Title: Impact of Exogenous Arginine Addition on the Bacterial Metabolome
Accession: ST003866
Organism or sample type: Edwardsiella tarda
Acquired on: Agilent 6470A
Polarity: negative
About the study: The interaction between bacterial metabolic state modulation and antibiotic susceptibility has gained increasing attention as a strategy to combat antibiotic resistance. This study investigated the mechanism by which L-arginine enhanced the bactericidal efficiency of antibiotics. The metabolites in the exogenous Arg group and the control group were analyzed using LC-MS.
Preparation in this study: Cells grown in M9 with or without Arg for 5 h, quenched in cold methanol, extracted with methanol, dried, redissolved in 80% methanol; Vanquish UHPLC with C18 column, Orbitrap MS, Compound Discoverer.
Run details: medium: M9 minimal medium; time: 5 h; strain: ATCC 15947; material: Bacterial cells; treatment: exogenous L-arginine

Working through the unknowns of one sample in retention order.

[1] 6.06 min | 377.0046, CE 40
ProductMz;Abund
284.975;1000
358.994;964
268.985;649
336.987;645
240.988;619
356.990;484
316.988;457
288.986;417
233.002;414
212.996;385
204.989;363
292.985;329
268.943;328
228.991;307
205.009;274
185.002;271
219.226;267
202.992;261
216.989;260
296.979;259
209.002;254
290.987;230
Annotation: Mass differences fit H2O to 358.994. Tentative formulas, best first: C12H7F2N2O10- 0.55. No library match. The spectrum may be mixed.

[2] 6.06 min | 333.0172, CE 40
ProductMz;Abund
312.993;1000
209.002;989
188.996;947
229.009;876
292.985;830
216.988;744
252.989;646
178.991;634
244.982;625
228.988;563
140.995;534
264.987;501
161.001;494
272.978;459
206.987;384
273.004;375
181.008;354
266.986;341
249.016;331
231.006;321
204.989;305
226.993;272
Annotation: Probably not a sample metabolite as such: cobalt adduct ion, CoC7H18N2O7S-. The spectrum may be mixed.

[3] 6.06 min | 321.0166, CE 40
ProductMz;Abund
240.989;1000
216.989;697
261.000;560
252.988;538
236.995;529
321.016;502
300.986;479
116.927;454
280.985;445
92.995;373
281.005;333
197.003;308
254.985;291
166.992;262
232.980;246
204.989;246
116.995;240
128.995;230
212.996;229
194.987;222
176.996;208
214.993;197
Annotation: Tentative formulas, best first: C8H11N4O6P2- 0.10. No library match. The spectrum may be mixed.

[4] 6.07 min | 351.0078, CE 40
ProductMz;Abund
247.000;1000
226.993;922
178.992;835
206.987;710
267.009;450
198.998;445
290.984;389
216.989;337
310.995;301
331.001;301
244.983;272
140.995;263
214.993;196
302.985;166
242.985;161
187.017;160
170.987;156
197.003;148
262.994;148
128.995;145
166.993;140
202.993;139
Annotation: Mass differences fit HF to 331.001, C2H4O2 to 290.984. No confident formula. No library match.

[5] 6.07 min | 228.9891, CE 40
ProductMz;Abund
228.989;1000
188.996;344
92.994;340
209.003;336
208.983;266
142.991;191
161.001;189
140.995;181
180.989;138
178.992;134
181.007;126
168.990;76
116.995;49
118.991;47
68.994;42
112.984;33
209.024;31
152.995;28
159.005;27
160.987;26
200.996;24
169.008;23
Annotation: Ion formula C8F7-; adduct and structure open. This ion alone may not settle the call.

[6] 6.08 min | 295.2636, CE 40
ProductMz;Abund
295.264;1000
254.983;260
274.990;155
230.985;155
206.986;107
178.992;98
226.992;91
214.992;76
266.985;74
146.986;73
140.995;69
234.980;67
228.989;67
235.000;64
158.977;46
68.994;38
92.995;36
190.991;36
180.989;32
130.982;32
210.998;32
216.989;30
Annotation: Ion C19H35O2-, likely [M-H]- of C19H36O2; structure open. The spectrum may be mixed.

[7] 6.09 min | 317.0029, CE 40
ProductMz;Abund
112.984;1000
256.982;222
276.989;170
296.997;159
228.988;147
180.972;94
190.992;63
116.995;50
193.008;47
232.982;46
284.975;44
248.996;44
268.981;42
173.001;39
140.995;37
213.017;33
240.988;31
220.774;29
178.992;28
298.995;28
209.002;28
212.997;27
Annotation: No confident formula. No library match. The spectrum may be mixed.

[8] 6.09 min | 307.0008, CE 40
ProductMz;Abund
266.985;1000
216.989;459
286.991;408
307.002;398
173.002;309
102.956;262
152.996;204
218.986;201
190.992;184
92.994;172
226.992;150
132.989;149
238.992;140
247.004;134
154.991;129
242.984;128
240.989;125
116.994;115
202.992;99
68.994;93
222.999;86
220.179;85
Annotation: Mass differences fit HF to 286.991. No confident formula. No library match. The spectrum may be mixed.

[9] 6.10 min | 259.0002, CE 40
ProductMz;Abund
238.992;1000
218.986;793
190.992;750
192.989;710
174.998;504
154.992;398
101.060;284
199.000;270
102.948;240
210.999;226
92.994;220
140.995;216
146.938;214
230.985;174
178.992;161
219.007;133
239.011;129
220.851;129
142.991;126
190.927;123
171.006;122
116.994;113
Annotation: Best ion formula, uncertain: C8H4F5O4-. This ion alone may not settle the call. The spectrum may be mixed.

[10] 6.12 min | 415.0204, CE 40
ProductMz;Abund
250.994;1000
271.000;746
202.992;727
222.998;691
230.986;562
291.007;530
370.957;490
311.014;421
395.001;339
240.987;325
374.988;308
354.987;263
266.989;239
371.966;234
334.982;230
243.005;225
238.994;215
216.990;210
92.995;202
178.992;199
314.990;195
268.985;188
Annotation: Reads as metal adduct ion. The spectrum may be mixed.

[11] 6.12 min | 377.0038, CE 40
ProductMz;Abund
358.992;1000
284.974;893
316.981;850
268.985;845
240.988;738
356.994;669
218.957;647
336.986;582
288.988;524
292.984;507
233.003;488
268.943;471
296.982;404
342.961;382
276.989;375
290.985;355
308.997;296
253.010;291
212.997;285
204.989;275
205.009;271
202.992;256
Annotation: Mass differences fit H2O to 358.992, HF to 356.994, C2H4O2 to 316.981. Tentative formulas, best first: C16H7F2N2O5S- 0.52. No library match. The spectrum may be mixed.

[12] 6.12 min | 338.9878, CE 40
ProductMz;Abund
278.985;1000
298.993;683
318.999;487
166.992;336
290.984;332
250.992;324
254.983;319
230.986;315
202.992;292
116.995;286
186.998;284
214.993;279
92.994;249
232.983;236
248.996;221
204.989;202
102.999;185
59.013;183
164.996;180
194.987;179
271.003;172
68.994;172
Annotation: Mass differences fit CH4S to 290.984. No confident formula. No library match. The spectrum may be mixed.

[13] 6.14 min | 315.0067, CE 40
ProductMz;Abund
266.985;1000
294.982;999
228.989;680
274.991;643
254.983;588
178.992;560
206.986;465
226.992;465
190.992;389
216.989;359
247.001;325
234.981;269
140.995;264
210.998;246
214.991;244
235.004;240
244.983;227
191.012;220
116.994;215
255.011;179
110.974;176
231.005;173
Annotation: Probably not a sample metabolite as such: cobalt adduct ion, CoC7H16N2O6S-. The spectrum may be mixed.

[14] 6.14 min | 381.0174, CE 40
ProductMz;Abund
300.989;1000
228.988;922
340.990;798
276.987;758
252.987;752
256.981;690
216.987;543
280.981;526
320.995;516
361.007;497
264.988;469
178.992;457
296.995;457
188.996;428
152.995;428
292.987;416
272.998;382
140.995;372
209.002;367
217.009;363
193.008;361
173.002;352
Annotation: Mass differences fit HF to 361.007, C2H4O2 to 320.995. Tentative formulas, best first: C17H14ClO6S- 0.16. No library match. The spectrum may be mixed.

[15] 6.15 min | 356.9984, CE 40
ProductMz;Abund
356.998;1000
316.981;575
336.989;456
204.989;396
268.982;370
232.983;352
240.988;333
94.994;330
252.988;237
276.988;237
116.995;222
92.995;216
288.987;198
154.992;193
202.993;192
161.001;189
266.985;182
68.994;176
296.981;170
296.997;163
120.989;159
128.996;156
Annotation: Mass differences fit HF to 336.989. No confident formula. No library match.

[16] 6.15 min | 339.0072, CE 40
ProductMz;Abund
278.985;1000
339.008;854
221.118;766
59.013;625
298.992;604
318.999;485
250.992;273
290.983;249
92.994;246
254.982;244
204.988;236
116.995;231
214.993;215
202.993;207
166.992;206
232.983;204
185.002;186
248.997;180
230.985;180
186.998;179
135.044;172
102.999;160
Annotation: Mass differences fit HF to 318.999, C2H4O2 to 278.985. No confident formula. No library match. The spectrum may be mixed.

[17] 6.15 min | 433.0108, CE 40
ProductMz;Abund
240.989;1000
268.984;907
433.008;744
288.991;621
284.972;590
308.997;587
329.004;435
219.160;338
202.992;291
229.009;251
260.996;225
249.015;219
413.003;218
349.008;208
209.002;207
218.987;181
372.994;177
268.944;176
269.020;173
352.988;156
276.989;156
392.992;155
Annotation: Reads as metal adduct ion.

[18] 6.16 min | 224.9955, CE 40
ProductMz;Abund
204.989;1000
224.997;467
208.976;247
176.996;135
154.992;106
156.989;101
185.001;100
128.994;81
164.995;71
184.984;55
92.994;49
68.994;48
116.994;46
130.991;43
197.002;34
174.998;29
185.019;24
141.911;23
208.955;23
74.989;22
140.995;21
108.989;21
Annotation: Mass differences fit HF to 204.989. Tentative formulas, best first: C6H4F3N2O2S- 0.14. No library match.

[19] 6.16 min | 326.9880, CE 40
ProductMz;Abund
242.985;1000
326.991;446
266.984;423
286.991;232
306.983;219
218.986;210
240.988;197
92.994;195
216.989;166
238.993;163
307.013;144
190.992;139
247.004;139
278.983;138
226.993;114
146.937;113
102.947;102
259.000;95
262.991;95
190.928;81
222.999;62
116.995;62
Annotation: Mass differences fit CH4S to 278.983, C3H2O3 to 240.988. No confident formula. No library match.

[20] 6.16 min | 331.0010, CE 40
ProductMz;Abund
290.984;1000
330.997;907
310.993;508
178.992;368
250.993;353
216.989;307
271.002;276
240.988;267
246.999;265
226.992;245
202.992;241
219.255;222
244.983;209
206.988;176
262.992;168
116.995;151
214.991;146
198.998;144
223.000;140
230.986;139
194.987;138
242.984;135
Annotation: Reads as metal adduct ion. The spectrum may be mixed.

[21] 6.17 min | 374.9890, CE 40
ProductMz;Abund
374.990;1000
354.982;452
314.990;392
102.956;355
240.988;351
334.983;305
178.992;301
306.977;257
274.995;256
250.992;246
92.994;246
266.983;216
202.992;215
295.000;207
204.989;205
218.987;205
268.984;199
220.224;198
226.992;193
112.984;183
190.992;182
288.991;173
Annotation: Mass differences fit HF to 354.982. No confident formula. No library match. The spectrum may be mixed.

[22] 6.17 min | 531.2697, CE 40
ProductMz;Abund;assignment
295.264;1000;C19H35O2-
463.283;433;
220.151;37;
531.272;35;precursor
185.021;35;
110.984;32;
78.958;31;
296.267;25;
167.010;18;
302.984;14;
464.285;13;
295.346;11;
322.992;11;
68.994;10;
290.986;10;
Annotation: Ion C24H45NaO9P-, likely [M-H+HCOONa]- of C23H45O7P; structure open. This ion alone may not settle the call.
